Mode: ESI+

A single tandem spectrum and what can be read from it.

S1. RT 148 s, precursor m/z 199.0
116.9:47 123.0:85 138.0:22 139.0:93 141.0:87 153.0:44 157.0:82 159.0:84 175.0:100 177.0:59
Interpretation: Likely inorganic or metal-containing ion.
